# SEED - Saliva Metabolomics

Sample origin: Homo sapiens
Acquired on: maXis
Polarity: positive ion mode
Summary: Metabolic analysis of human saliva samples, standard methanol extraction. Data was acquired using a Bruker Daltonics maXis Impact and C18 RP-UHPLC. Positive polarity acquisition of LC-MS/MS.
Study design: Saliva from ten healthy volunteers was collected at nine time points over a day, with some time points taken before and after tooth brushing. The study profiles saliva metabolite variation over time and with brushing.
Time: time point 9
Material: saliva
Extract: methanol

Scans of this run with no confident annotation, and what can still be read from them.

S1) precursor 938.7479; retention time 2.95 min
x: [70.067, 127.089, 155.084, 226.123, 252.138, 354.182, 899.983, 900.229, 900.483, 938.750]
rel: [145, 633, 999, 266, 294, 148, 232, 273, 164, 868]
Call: Fragments with one fitting formula: 127.089 C6H11N2O+, 70.067 C4H8N+. No formula scored well. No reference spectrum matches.

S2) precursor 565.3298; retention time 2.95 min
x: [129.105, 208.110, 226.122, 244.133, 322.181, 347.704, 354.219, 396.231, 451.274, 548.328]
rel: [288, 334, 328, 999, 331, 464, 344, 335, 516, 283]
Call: No formula scored well. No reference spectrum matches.

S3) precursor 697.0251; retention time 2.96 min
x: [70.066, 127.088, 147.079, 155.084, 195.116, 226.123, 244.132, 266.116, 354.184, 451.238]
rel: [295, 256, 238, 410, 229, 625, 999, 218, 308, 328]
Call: Fragments with one fitting formula: 70.066 C4H8N+. No formula scored well. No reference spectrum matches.

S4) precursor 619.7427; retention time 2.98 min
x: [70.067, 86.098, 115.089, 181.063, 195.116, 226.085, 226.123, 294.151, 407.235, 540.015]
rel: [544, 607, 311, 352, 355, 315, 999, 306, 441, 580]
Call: Fragments with one fitting formula: 115.089 C5H11N2O+, 86.098 C5H12N+, 70.067 C4H8N+. No formula scored well. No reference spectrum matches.

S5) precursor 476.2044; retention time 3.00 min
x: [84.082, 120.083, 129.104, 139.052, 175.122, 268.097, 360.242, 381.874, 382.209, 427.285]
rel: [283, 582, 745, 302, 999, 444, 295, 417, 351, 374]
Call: Fragments with one fitting formula: 129.104 C6H13N2O+, 84.082 C5H10N+. No formula scored well. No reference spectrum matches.

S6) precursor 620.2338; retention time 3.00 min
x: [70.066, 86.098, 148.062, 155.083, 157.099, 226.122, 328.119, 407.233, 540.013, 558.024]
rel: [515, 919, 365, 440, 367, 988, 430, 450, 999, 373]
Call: Fragments with one fitting formula: 86.098 C5H12N+, 70.066 C4H8N+. No formula scored well. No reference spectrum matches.

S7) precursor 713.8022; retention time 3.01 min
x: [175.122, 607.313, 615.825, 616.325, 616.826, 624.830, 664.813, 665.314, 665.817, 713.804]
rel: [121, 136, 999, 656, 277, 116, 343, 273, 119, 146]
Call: Mass differences fit H3PO4 to 615.825. No formula scored well. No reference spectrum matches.

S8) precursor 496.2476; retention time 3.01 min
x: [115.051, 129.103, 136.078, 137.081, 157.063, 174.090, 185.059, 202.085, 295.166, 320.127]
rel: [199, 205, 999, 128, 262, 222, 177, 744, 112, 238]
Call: C22H34N5O8+; most likely C22H33N5O8 as [M+H]+. No structure assigned. This scan alone may not settle the call.
Fragment ions: 115.051: C4H7N2O2+; 129.103: C6H13N2O+; 185.059: C12H9O2+; 295.166: C15H23N2O4+

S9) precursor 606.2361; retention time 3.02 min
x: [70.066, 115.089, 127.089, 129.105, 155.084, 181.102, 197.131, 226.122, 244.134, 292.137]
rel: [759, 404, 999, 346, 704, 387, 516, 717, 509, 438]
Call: Fragments with one fitting formula: 70.066 C4H8N+. No formula scored well. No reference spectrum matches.

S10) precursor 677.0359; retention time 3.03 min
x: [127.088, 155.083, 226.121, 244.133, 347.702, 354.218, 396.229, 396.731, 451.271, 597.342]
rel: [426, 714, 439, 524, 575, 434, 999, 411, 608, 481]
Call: No formula scored well. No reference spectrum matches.

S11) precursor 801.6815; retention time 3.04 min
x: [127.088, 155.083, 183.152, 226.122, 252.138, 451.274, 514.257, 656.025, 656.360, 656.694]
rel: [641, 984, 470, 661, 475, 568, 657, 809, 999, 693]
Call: No formula scored well. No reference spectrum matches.

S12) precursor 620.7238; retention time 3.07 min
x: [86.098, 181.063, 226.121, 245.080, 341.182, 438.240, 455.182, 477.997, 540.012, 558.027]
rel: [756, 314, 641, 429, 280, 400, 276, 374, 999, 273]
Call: Likely inorganic or metal-containing ion. This scan alone may not settle the call.

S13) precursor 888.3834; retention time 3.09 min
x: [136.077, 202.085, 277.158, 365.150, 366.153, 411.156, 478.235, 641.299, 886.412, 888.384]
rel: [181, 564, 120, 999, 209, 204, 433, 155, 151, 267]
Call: C39H54N9O15+; most likely C39H53N9O15 as [M+H]+. No structure assigned.
Fragment ions: 136.077: C8H10NO+; 888.384: C39H54N9O15+ (precursor)
Possible structures for C39H53N9O15 [M+H]+ (probability): CC(C)CC(NC(=O)C(Cc1ccc(O)cc1)NC(=O)C(CC(N)=O)NC(=O)C(N)CO)C(=O)NC(Cc1ccc(O)cc1)C(=O)NC(CC(=O)O)C(=O)NC(CC(N)=O)C(=O)O (in silico): 15%; other: 85%

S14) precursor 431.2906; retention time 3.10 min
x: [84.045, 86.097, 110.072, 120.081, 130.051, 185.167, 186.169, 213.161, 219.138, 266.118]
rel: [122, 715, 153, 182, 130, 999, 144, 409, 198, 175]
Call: C20H39N4O6+; most likely C20H38N4O6 as [M+H]+. No structure assigned. This scan alone may not settle the call.
Fragment ions: 84.045: C4H6NO+; 86.097: C5H12N+; 110.072: C5H8N3+; 120.081: C8H10N+; 130.051: C5H8NO3+; 185.167: C10H21N2O+; 213.161: C11H21N2O2+; 219.138: C14H19O2+

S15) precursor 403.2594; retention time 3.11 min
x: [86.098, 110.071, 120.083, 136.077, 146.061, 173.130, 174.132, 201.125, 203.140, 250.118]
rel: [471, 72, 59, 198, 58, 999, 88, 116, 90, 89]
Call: Fragments with one fitting formula: 86.098 C5H12N+. Formula candidates: C23H35N2O4+ 0.20. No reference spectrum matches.
